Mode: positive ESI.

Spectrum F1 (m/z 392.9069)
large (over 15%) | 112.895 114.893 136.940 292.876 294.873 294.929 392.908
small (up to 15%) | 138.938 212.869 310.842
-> Reads as inorganic or metal-containing ion. Eluted at 0.4 min.

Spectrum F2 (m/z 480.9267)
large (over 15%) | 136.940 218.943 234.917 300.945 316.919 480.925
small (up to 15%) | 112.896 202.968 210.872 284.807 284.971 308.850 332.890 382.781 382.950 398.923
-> Reads as inorganic or metal-containing ion. Eluted at 0.4 min.

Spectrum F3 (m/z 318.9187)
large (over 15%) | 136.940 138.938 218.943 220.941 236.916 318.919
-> Reads as inorganic or metal-containing ion. Eluted at 0.4 min.

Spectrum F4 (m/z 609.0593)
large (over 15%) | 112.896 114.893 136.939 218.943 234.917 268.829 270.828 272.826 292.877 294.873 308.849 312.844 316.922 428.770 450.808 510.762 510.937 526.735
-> Reads as inorganic or metal-containing ion. This scan alone may not settle the call. Eluted at 0.4 min.

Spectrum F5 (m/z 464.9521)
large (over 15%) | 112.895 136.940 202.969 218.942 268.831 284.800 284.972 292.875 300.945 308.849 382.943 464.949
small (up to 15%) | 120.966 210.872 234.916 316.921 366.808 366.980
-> Reads as inorganic or metal-containing ion. Eluted at 0.4 min.

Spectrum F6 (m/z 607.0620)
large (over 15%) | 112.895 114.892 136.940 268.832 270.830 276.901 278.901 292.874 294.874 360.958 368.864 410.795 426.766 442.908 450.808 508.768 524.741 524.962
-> Reads as inorganic or metal-containing ion. Eluted at 0.4 min.

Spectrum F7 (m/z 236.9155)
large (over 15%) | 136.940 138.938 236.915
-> Reads as inorganic or metal-containing ion. Eluted at 0.4 min.

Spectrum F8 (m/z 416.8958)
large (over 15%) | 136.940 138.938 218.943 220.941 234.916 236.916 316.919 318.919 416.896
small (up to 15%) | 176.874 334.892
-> Reads as inorganic or metal-containing ion. Eluted at 0.4 min.

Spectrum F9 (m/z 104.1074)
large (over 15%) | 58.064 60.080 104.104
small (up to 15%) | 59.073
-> By mass alone: 60.080 C3H10N+, 58.064 C3H8N+. Candidate ion formulas, none certain: C5H14NO+, score 0.20. Eluted at 0.4 min.

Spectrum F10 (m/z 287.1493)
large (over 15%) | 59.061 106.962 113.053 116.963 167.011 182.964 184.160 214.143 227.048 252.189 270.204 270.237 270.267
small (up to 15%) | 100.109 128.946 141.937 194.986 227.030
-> By mass alone: 59.061 C2H7N2+. Eluted at 0.2 min.

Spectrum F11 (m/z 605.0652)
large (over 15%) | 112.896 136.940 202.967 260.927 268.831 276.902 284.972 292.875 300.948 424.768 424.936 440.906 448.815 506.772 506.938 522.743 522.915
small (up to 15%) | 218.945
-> Reads as inorganic or metal-containing ion. Eluted at 0.4 min.

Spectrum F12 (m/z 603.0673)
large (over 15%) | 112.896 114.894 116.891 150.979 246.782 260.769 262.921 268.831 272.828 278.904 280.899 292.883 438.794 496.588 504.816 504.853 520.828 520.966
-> Reads as inorganic or metal-containing ion. This scan alone may not settle the call. Eluted at 0.4 min.

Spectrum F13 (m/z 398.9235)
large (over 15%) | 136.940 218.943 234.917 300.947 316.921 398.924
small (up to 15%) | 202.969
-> Reads as inorganic or metal-containing ion. Eluted at 0.4 min.

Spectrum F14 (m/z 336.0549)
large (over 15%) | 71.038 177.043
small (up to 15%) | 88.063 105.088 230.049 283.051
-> Reads as metal adduct ion. Eluted at 0.4 min.

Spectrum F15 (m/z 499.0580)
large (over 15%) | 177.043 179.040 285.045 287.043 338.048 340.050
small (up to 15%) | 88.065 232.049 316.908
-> Reads as inorganic or metal-containing ion. This scan alone may not settle the call. Eluted at 0.4 min.

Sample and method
Species: Mus musculus
Run details: method: QTOF positive mode; treatment: control diet; strain: BL6 (C57BL/6J); material: sciatic nerve; genotype: db/+ heterozygote; time: 36 weeks of age
Project: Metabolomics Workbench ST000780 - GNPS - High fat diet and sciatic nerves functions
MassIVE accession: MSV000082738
